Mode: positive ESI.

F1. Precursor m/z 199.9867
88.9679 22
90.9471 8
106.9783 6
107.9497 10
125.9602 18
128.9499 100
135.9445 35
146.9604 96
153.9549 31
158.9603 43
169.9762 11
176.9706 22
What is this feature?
Reads as inorganic or metal-containing ion. RT = 218 s

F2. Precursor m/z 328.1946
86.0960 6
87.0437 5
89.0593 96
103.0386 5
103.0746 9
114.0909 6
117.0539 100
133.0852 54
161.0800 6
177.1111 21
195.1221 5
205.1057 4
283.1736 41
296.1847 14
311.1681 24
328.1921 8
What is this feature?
Tentatively O=COCCOCCOCCOCCOCCOCCO (C13H26O8, [M+NH4]+). RT = 212 s.
Candidates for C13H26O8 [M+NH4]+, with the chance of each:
  O=COCCOCCOCCOCCOCCOCCO, p=0.59
  none of these, p=0.41
Peak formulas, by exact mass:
  87.0437 = C4H7O2+
  89.0593 = C4H9O2+
  103.0386 = C4H7O3+
  103.0746 = C5H11O2+
  117.0539 = C5H9O3+
  133.0852 = C6H13O3+
  161.0800 = C7H13O4+
  177.1111 = C8H17O4+
  195.1221 = C8H19O5+
  283.1736 = C12H27O7+
  311.1681 = C13H27O8+
  328.1921 = C13H30NO8+ (precursor)

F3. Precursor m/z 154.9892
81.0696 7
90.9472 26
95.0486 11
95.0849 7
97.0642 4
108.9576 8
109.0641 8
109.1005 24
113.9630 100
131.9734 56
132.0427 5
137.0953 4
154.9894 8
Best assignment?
Reads as iron adduct ion (FeC4H7N2O+). RT = 222 s

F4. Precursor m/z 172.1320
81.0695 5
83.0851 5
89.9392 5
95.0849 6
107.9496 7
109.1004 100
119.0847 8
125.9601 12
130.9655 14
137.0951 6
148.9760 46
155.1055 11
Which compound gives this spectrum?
C9H18NO2+; most likely C9H14O2 as [M+NH4]+. No structure assigned. RT = 236 s.
Peak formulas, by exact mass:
  81.0695 = C6H9+
  83.0851 = C6H11+
  95.0849 = C7H11+
  109.1004 = C8H13+
  119.0847 = C9H11+
  137.0951 = C9H13O+
  155.1055 = C9H15O2+

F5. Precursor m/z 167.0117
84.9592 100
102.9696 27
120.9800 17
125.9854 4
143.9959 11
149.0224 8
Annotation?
Reads as inorganic or metal-containing ion. RT = 211 s

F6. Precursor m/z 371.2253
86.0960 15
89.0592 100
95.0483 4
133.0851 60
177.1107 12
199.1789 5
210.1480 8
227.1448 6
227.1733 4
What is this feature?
Small ions: 133.0851 C6H13O3+, 89.0592 C4H9O2+, 86.0960 C5H12N+. Commonly read as 133.0851 (polyethylene glycol unit), 89.0592 (polyethylene glycol unit), 86.0960 (leucine or isoleucine immonium), though other structures fit. RT = 210 s

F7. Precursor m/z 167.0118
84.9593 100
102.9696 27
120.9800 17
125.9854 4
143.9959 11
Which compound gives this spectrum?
Reads as inorganic or metal-containing ion. RT = 225 s

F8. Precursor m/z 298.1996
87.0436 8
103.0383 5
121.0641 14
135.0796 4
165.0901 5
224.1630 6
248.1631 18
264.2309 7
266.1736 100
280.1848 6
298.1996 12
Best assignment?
Likely Valperinol, COC1OC2OC3(CN4CCCCC4)C(O)CC(C2C)C13 (C16H27NO4, [M+H]+). RT = 215 s.
Candidates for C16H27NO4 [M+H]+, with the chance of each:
  Valperinol, COC1OC2OC3(CN4CCCCC4)C(O)CC(C2C)C13, p=0.71
  COC1OC2(C)CC3CC(O)C(CN4CCCCC4)(O2)C31, p=0.05
  none of these, p=0.24
Peak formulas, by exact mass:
  87.0436 = C4H7O2+
  103.0383 = C4H7O3+
  121.0641 = C8H9O+
  135.0796 = C9H11O+
  165.0901 = C10H13O2+
  224.1630 = C13H22NO2+
  248.1631 = C15H22NO2+
  266.1736 = C15H24NO3+
  298.1996 = C16H28NO4+ (precursor)

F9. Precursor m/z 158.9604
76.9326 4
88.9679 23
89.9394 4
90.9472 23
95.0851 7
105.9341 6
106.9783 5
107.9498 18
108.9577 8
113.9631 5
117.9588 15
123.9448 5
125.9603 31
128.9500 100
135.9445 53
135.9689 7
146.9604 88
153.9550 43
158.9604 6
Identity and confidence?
Reads as inorganic or metal-containing ion. RT = 218 s

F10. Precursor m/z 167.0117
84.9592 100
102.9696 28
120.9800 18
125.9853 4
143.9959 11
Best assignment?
Reads as inorganic or metal-containing ion. RT = 237 s

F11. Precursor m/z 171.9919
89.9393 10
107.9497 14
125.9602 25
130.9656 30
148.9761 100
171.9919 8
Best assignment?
Reads as inorganic or metal-containing ion. RT = 214 s

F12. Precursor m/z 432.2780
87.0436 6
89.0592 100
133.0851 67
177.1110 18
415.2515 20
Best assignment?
Likely Nonaethylene glycol, OCCOCCOCCOCCOCCOCCOCCOCCOCCO (C18H38O10, [M+NH4]+). RT = 217 s.
Candidates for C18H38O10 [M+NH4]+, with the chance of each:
  Nonaethylene glycol, OCCOCCOCCOCCOCCOCCOCCOCCOCCO, p=0.88
  none of these, p=0.12
Peak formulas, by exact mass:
  87.0436 = C4H7O2+
  89.0592 = C4H9O2+ (*CCOCCO)
  133.0851 = C6H13O3+ (*CCOCCOCCO)
  177.1110 = C8H17O4+ (*CCOCCOCCOCCO)
  415.2515 = C18H39O10+

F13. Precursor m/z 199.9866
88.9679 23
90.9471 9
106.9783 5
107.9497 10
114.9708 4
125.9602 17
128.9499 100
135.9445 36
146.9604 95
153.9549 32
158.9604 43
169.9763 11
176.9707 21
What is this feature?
Reads as inorganic or metal-containing ion. RT = 225 s

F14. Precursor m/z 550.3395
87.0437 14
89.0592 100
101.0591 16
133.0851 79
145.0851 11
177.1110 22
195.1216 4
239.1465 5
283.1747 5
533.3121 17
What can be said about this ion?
[M+NH4]+ of C23H48O13; a weak lead is OCCOCCOCCOCC(COCCOCCO)(COCCOCCO)COCCOCCO or something close to it. RT = 238 s.
Peak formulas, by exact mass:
  87.0437 = C4H7O2+
  89.0592 = C4H9O2+
  101.0591 = C5H9O2+
  133.0851 = C6H13O3+
  145.0851 = C7H13O3+
  177.1110 = C8H17O4+
  195.1216 = C8H19O5+
  239.1465 = C10H23O6+
  533.3121 = C23H49O13+

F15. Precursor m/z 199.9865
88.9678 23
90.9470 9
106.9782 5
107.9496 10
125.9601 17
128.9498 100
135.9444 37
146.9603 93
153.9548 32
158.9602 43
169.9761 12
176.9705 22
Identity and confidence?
Reads as inorganic or metal-containing ion. RT = 239 s

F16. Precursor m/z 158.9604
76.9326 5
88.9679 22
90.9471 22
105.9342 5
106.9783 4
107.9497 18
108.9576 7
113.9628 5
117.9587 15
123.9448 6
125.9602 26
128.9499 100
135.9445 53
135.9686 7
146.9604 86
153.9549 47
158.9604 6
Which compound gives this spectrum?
Reads as inorganic or metal-containing ion. RT = 225 s

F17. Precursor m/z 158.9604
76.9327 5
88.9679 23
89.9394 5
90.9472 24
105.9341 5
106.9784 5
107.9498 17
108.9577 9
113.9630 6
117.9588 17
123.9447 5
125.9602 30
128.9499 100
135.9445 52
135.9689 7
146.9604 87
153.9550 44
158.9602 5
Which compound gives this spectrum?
Reads as inorganic or metal-containing ion. RT = 211 s

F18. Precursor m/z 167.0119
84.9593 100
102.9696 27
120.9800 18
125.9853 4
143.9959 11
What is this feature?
Reads as inorganic or metal-containing ion. RT = 217 s

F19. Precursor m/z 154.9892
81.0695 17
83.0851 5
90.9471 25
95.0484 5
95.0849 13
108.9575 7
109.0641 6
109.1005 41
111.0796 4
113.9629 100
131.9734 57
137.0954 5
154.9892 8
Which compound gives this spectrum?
Reads as iron adduct ion (FeC4H7N2O+). RT = 237 s

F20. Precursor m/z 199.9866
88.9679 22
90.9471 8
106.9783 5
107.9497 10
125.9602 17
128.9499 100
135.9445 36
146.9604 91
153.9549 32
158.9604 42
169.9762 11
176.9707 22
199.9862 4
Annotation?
Reads as inorganic or metal-containing ion. RT = 212 s

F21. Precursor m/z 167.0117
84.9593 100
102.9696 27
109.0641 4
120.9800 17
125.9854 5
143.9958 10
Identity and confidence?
Reads as inorganic or metal-containing ion. RT = 232 s

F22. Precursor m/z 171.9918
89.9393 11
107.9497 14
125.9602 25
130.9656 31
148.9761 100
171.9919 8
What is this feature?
Reads as inorganic or metal-containing ion. RT = 220 s

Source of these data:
Source given for the study: environmental samples
Mass spectrometer: Q Exactive
Preparation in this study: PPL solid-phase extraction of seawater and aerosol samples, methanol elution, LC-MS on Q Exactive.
Time: bloom 2B
Extract: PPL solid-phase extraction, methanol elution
Project: IIN - MART2018 Sea Spray Aerosol
Keywords: Aerosol, DOM, Sea Spray Aerosol, Non-targted metabolomics
